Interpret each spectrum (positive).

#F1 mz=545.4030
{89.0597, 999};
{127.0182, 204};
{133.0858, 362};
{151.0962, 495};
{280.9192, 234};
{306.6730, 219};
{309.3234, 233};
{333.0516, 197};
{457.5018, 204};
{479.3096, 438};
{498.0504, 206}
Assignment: Ion formula C28H58NaO8+; adduct and structure open. Another ion of the same compound would help confirm this. It comes off at 11.9 min.

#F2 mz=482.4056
{87.0439, 21};
{89.0596, 999};
{90.0630, 179};
{133.0858, 534};
{134.0893, 163};
{177.1122, 109};
{178.1157, 40};
{195.1228, 41} (C8H19O5+);
{239.1491, 34};
{240.1525, 23};
{283.1754, 383} (C12H27O7+);
{284.1790, 368}
Assignment: Likely formula C25H52O7 ([M+NH4]+, ion C25H56NO7+). Class: Organooxygen compounds. It comes off at 11.8 min.
Candidates for C25H52O7 [M+NH4]+, with the chance of each: CCCCCCCCCCCCCOCCOCCOCCOCCOCCOCCO 0.27; CCCCCCCCCCCC(C)OCCOCCOCCOCCOCCOCCO (in silico) 0.08; something else 0.65

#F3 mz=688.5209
{87.0445, 114} (C4H7O2+);
{89.0602, 999} (C4H9O2+);
{90.0636, 143};
{131.0713, 24};
{133.0869, 612};
{134.0904, 116};
{177.1136, 112};
{178.1173, 34};
{221.1401, 27};
{503.3115, 90};
{504.3147, 151}
Assignment: Best ion formula, uncertain: C34H74NO12+. This scan alone may not settle the call. It comes off at 11.9 min.
Candidates for C34H70O12 [M+NH4]+, with the chance of each: CCCCCCCCCCCCOCCOCCOCCOCCOCCOCCOCCOCCOCCOCCOCCO 0.19; something else 0.81

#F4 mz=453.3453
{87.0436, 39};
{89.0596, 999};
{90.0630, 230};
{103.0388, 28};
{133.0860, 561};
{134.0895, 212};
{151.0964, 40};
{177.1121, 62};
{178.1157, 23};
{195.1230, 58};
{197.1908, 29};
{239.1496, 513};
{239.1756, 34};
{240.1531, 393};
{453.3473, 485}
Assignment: Small ions: 89.0596 C4H9O2+. Often a marker: 89.0596 (polyethylene glycol unit); isomers are possible. It comes off at 12.0 min.

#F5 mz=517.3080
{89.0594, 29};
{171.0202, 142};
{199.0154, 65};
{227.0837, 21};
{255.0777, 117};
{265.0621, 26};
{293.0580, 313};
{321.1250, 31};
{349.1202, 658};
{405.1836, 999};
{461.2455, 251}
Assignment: Mass differences fit C4H8 to 461.2455. Candidate ion formulas, none certain: C30H46O5P+ (score 0.22, explains 95%). It comes off at 11.7 min.

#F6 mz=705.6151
{87.0444, 28} (C4H7O2+);
{89.0604, 206};
{90.0638, 45};
{95.0861, 24} (C7H11+);
{133.0869, 106};
{134.0905, 30};
{173.9429, 16};
{360.7231, 17};
{382.9171, 18};
{506.3183, 31};
{564.5107, 95};
{705.6157, 999} (C43H81N2O5+ precursor)
Assignment: Likely formula C43H80N2O5 ([M+H]+, ion C43H81N2O5+). This scan alone may not settle the call. It comes off at 11.7 min.

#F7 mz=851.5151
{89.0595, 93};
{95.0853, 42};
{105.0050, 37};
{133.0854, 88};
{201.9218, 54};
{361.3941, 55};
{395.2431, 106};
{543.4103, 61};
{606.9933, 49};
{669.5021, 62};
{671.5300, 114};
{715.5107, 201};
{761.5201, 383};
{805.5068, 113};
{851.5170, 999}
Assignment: Mass differences fit CH2O2 to 805.5068. Small ions: 95.0853 C7H11+, 89.0595 C4H9O2+. Often a marker: 89.0595 (polyethylene glycol unit); isomers are possible. It comes off at 11.7 min.

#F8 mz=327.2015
{72.0441, 66};
{89.0596, 999} (C4H9O2+);
{90.9766, 307};
{133.0859, 255};
{284.0874, 61};
{320.9112, 61}
Assignment: [M+H]+ of C14H30O8, probably heptaethylene glycol, OCCOCCOCCOCCOCCOCCOCCO. Class: Organooxygen compounds. It comes off at 11.8 min.
Candidates for C14H30O8 [M+H]+, with the chance of each: heptaethylene glycol, OCCOCCOCCOCCOCCOCCOCCO 0.77; something else 0.23

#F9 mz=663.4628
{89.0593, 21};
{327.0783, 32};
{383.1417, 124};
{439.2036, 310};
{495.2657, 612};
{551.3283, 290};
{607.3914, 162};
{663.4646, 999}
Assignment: Best ion formula, uncertain: C33H68NaO11+. Another ion of the same compound would help confirm this. Much of the strong signal is not assigned to this ion. It comes off at 12.0 min.

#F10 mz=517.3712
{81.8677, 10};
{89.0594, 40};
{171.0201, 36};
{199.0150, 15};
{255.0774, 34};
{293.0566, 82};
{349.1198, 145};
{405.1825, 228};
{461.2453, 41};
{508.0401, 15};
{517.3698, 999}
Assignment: Ion formula C26H54NaO8+; adduct and structure open. Another ion of the same compound would help confirm this. It comes off at 11.7 min.

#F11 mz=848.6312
{89.0595, 999} (C4H9O2+);
{90.0630, 59};
{104.8810, 26};
{117.0909, 38};
{131.0698, 86} (C6H11O3+);
{133.0858, 784};
{134.0889, 104};
{159.9727, 50};
{177.1120, 192};
{178.1171, 63};
{201.8233, 45};
{221.1384, 63} (C10H21O5+);
{261.8879, 50};
{635.3873, 105} (C28H59O15+);
{636.3914, 220}
Assignment: Best ion formula, uncertain: C42H90NO15+. It comes off at 11.8 min.
Candidates for C42H86O15 [M+NH4]+, with the chance of each: CCCCCCCCCCCCCCOCCOCCOCCOCCOCCOCCOCCOCCOCCOCCOCCOCCOCCOCCO 0.46; something else 0.54

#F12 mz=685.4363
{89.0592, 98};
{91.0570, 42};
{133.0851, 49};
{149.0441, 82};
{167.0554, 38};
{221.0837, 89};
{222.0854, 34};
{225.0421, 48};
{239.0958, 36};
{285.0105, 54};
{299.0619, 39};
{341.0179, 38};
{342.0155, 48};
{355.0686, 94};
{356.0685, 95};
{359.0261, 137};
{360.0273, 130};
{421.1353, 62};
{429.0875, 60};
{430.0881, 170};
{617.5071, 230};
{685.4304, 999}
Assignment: Reads as siloxane background ion. It comes off at 11.9 min.

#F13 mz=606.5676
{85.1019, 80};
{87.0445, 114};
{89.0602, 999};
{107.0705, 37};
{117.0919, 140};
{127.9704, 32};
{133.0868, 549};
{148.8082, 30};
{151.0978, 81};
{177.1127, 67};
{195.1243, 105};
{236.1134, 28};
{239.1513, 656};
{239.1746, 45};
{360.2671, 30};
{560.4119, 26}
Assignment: Best ion formula, uncertain: C35H76NO6+. It comes off at 11.8 min.

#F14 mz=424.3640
{89.0594, 999};
{133.0856, 564};
{151.0963, 47} (C6H15O4+);
{177.1122, 72};
{195.1226, 71} (C8H19O5+);
{239.1492, 617} (C10H23O6+)
Assignment: [M+NH4]+ of C22H46O6; probably Laureth-5, CCCCCCCCCCCCOCCOCCOCCOCCOCCO or a near isomer. Class: Organooxygen compounds. It comes off at 11.7 min.
Candidates for C22H46O6 [M+NH4]+, with the chance of each: Laureth-5, CCCCCCCCCCCCOCCOCCOCCOCCOCCO 0.24; CCCCCCCCCCC(C)OCCOCCOCCOCCOCCO 0.17; CCCCCCCCCC(CC)OCCOCCOCCOCCOCCO 0.09; CCCCCCCC(CCCC)OCCOCCOCCOCCOCCO 0.04; something else 0.46

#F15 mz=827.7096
{89.0598, 18};
{91.9654, 17};
{91.9710, 13};
{95.0855, 42} (C7H11+);
{97.1010, 13} (C7H13+);
{109.1013, 18} (C8H13+);
{122.1137, 12};
{133.0849, 18};
{151.9333, 15};
{307.2646, 23} (C20H35O2+);
{341.1306, 19};
{479.2123, 24};
{532.0702, 20};
{537.4855, 35};
{549.4896, 138} (C35H65O4+);
{551.5009, 35};
{559.4707, 30};
{571.4719, 117} (C35H64NaO4+);
{573.4891, 60} (C37H65O4+);
{591.5032, 21};
{827.7102, 999} (C51H96NaO6+ precursor)
Assignment: Best ion formula, uncertain: C51H96NaO6+. It comes off at 11.8 min.

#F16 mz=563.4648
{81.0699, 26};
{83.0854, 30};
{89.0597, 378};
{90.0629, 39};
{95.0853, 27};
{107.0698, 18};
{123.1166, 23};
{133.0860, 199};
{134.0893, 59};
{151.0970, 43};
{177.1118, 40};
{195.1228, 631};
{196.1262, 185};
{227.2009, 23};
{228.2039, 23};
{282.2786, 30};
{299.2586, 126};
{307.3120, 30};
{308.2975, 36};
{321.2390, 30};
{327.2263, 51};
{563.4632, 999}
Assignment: Small ions: 89.0597 C4H9O2+. Often a marker: 89.0597 (polyethylene glycol unit); isomers are possible. It comes off at 11.7 min.

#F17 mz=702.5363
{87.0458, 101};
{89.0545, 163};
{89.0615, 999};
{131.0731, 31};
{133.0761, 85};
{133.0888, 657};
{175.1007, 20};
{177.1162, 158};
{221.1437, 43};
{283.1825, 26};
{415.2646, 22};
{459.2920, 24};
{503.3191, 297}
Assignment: Best ion formula, uncertain: C35H76NO12+. Much of the strong signal is not assigned to this ion. It comes off at 12.0 min.

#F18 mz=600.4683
{87.0440, 63} (C4H7O2+);
{89.0596, 999} (C4H9O2+);
{131.0704, 21};
{133.0859, 637};
{177.1122, 138};
{221.1387, 38};
{283.1757, 25};
{327.2011, 29};
{371.2279, 35};
{415.2540, 328} (C18H39O10+);
{600.4664, 20} (C30H66NO10+ precursor)
Assignment: [M+NH4]+ of C30H62O10; probably Polidocanol, CCCCCCCCCCCCOCCOCCOCCOCCOCCOCCOCCOCCOCCO or a near isomer. It comes off at 12.0 min.
Candidates for C30H62O10 [M+NH4]+, with the chance of each: Polidocanol, CCCCCCCCCCCCOCCOCCOCCOCCOCCOCCOCCOCCOCCO 0.86; something else 0.14

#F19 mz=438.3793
{89.0594, 999};
{133.0856, 608};
{151.0962, 57} (C6H15O4+);
{177.1122, 76};
{195.1226, 66} (C8H19O5+);
{239.1491, 674} (C10H23O6+)
Assignment: Likely formula C23H48O6 ([M+NH4]+, ion C23H52NO6+). It comes off at 12.0 min.
Candidates for C23H48O6 [M+NH4]+, with the chance of each: 2-[2-[2-[2-(2-tridecoxyethoxy)ethoxy]ethoxy]ethoxy]ethanol, CCCCCCCCCCCCCOCCOCCOCCOCCOCCO 0.20; CCCCCCCCCCCC(C)OCCOCCOCCOCCOCCO (in silico) 0.11; something else 0.69

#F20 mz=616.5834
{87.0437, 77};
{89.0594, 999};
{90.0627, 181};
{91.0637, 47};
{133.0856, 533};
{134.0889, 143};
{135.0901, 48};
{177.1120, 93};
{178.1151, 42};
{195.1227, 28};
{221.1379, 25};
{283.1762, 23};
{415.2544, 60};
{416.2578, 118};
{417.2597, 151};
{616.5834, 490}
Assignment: Small ions: 89.0594 C4H9O2+, 87.0437 C4H7O2+. Often a marker: 89.0594 (polyethylene glycol unit); isomers are possible. It comes off at 11.8 min.

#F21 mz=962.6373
{107.0491, 20};
{149.0591, 26};
{163.1119, 31};
{205.1224, 34};
{219.1743, 169} (C15H23O+);
{227.2000, 55} (C14H27O2+);
{259.1692, 67} (C17H23O2+);
{260.1710, 30};
{295.1136, 34};
{309.2789, 999} (C20H37O2+);
{310.2823, 850};
{311.2854, 248};
{443.1699, 509} (C24H27O8+);
{499.2318, 59} (C28H35O8+);
{527.1176, 33};
{550.9640, 29};
{555.2946, 121} (C32H43O8+);
{563.2226, 86};
{591.2181, 115};
{609.2299, 301} (C33H37O11+);
{745.6732, 35}
Assignment: Tentatively CC(C)(C)c1cc(CCC(=O)OCC(COC=O)(COC(=O)CCc2cc(C(C)(C)C)c(O)c(C(C)(C)C)c2)COC(=O)CCc2cc(C(C)(C)C)c(O)c(C(C)(C)C)c2)cc(C(C)(C)C)c1O (C57H84O11, [M+NH4]+). This scan alone may not settle the call. It comes off at 11.9 min.
Candidates for C57H84O11 [M+NH4]+, with the chance of each: CC(C)(C)c1cc(CCC(=O)OCC(COC=O)(COC(=O)CCc2cc(C(C)(C)C)c(O)c(C(C)(C)C)c2)COC(=O)CCc2cc(C(C)(C)C)c(O)c(C(C)(C)C)c2)cc(C(C)(C)C)c1O 0.55; something else 0.45

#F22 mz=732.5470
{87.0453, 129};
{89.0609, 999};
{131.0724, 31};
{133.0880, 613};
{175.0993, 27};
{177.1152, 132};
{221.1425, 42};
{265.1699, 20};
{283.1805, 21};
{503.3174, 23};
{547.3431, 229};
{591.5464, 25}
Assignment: Best ion formula, uncertain: C36H78NO13+. This scan alone may not settle the call. It comes off at 12.0 min.

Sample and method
MS platform: Orbitrap ID-X
Run type: blank
Method: Orbitrap ID-X LC-MS/MS
Data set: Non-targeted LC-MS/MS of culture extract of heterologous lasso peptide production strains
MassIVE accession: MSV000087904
